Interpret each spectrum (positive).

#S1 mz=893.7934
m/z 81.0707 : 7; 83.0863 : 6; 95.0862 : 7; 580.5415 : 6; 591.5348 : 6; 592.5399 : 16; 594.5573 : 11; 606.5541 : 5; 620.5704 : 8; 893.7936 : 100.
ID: The ion is C57H106NaO5+. Another ion of the same compound would help confirm this. The spectrum may be mixed. Elutes at 17.1 min. CE 25.

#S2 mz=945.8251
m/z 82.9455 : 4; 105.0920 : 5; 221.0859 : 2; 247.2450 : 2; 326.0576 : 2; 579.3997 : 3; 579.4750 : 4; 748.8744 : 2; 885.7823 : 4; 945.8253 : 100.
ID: The ion is C61H110NaO5+. Another ion of the same compound would help confirm this. Elutes at 17.2 min. CE 25.

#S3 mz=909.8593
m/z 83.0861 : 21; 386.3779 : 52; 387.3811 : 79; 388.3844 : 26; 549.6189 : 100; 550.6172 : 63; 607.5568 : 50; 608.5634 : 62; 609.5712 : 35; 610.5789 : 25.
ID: The ion is C56H113N2O6+. Another ion of the same compound would help confirm this. Elutes at 17.2 min. CE 25.

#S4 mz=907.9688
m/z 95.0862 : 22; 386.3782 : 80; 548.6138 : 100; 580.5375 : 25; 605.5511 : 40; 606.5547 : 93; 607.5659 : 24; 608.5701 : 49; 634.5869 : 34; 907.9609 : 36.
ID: By mass alone: 95.0862 C7H11+. Formula: undetermined. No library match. The spectrum may be mixed. Elutes at 17.2 min. CE 25.

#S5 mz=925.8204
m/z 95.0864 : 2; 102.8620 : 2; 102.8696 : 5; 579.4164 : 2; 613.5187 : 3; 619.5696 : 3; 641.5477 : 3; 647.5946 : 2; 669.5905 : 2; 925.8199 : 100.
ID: The ion is C58H110NaO6+. Another ion of the same compound would help confirm this. Elutes at 17.2 min. CE 25.

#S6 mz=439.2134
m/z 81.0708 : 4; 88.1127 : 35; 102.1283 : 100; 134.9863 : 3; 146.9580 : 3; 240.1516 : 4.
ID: Candidate ion formulas, none certain: C27H27N4O2+ (score 0.51, explains 85%). If right, neutral C27H26N4O2, [M+H]+. Assuming C27H27N4O2+: main product ions: 102.1283 C6H16N+, 88.1127 C5H14N+. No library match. Elutes at 17.2 min. CE 25.

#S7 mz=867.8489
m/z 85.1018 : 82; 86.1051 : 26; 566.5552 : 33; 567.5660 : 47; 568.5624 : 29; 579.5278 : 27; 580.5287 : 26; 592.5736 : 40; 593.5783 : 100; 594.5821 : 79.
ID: Best ion formula, uncertain: C54H111N2O5+. Another ion of the same compound would help confirm this. Elutes at 17.2 min. CE 25.

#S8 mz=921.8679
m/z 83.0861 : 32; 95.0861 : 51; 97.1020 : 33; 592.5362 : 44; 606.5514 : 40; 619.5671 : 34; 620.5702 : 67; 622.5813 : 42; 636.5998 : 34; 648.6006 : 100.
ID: The ion is C58H114NO6+. What was isolated is the M+1 isotope of that ion. Elutes at 17.3 min. CE 25.

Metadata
Sample origin: Homo sapiens
Mass spectrometer: Thermo Q Exactive Orbitrap
Sample: material: renal cancer cells; extract: methanol-chloroform lipid extraction; strain: RCC4; method: positive ion mode; medium: DMEM with 10% fetal bovine serum; genotype: STBD1 knockdown (shSTBD1)
Dataset: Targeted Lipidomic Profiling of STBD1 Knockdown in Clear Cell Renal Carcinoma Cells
